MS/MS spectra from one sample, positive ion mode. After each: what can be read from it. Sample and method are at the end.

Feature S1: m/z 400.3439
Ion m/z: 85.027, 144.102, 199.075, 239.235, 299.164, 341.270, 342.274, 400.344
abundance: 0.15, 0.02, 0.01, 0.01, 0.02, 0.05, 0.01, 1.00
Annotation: The ion is C23H46NO4+. A better scan would help confirm this. Retention 480 s.

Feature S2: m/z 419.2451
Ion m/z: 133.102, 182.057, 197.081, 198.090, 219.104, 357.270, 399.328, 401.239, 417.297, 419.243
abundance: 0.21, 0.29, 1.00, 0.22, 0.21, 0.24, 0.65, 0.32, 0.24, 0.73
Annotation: Tentative composition C24H35O6+. A better scan would help confirm this. Retention 485 s.

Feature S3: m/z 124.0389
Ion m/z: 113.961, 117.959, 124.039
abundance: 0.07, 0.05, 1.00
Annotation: The ion is C6H6NO2+. A better scan would help confirm this. Retention 485 s.

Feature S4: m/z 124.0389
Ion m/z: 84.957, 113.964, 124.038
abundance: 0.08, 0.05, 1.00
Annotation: The ion is C6H6NO2+. A better scan would help confirm this. Retention 486 s.

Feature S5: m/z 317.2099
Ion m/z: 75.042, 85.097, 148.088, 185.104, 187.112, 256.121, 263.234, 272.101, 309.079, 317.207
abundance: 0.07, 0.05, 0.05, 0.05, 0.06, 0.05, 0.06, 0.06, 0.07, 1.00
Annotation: The ion is C18H30NaO3+. This ion alone may not settle the call. Retention 486 s.

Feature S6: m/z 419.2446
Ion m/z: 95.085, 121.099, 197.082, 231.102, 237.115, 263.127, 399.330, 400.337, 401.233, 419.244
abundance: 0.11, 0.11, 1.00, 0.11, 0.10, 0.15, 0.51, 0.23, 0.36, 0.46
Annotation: The ion is C24H35O6+. A better scan would help confirm this. Retention 487 s.

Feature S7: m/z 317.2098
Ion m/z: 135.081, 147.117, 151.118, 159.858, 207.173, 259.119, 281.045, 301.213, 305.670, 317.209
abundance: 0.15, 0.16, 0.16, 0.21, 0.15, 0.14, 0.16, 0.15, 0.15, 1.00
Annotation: The ion is C18H30NaO3+. This ion alone may not settle the call. Much of the strong signal is not assigned to this ion. Retention 487 s.

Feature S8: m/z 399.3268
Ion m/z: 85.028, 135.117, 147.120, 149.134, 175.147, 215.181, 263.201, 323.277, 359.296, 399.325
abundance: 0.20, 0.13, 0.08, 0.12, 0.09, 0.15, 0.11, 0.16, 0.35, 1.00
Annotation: Tentative composition C27H43O2+. Retention 488 s.

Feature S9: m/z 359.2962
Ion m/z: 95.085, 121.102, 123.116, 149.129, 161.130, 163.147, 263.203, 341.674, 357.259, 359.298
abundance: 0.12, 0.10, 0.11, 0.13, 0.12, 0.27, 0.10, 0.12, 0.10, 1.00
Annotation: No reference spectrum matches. No formula scored well. By mass alone: 123.116 C9H15+, 95.085 C7H11+. Retention 488 s.

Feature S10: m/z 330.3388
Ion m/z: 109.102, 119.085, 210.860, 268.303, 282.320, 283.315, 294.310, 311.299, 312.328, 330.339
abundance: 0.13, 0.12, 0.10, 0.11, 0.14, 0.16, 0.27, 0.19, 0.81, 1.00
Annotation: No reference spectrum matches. No formula scored well. Precursor loses H2O to 312.328. By mass alone: 119.085 C9H11+. Retention 488 s.

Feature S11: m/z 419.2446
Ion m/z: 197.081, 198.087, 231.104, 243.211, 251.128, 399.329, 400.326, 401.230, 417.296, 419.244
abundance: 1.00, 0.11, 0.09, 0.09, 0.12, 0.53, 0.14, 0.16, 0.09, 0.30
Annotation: Tentative composition C24H35O6+. A better scan would help confirm this. (p = 0.84). Retention 489 s.
Possible structures for C24H34O6 [M+H]+ (probability): Mexrenoic acid, COC(=O)C1CC2=CC(=O)CCC2(C)C2CCC3(C)C(CCC3(O)CCC(=O)O)C12 (18%); CJ-13, COc1cc(OC)c2c(c1)C(CCCCCCC1CCC3(CCC(C)O3)O1)OC2=O (4%); something else (78%)
Peaks: 197.081 = C10H13O4+; 243.211 = C18H27+; 251.128 = C14H19O4+; 419.244 = C24H35O6+ (precursor)

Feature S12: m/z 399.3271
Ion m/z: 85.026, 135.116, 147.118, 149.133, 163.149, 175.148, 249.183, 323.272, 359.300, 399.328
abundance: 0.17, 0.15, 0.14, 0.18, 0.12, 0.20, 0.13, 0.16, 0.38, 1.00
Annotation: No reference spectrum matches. No formula scored well. By mass alone: 149.133 C11H17+, 135.116 C10H15+. Retention 489 s.

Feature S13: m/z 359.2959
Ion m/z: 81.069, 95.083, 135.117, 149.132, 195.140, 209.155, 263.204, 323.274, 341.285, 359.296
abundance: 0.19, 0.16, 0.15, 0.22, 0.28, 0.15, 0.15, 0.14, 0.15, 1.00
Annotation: The ion is C24H39O2+. Retention 490 s.

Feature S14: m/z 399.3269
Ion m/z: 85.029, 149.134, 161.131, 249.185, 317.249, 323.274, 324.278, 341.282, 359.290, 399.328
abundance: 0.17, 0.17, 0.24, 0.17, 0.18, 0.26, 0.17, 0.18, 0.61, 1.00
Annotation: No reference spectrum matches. No formula scored well. By mass alone: 85.029 C4H5O2+. Retention 490 s.

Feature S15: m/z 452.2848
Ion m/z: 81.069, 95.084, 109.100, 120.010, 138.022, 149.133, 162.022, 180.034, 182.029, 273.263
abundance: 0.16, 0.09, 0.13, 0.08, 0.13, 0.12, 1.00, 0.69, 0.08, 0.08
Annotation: Tentative composition C25H42NO4S+. A better scan would help confirm this. (p = 0.79). Retention 491 s.
Possible structures for C25H41NO4S [M+H]+ (probability): CC(=O)NC(CS(=O)CC=C(C)CCC=C(C)CCC=C(C)CCC=C(C)C)C(=O)O (23%); something else (77%)
Peaks: 81.069 = C6H9+; 109.100 = C8H13+; 120.010 = C3H6NO2S+; 138.022 = C3H8NO3S+; 149.133 = C11H17+; 162.022 = C5H8NO3S+

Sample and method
Organism or sample type: Mus musculus
MS platform: maXis
Preparation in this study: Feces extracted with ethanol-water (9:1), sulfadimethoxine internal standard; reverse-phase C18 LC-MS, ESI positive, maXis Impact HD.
This injection: strain: C57Bl/6; health: obese no IgA; method: reverse phase C18, ESI positive, maXis Impact HD; antibiotics: none; time: 6 months; material: feces; treatment: high-fat diet; extract: ethanol-water (9:1); genotype: Iga knockout
Project: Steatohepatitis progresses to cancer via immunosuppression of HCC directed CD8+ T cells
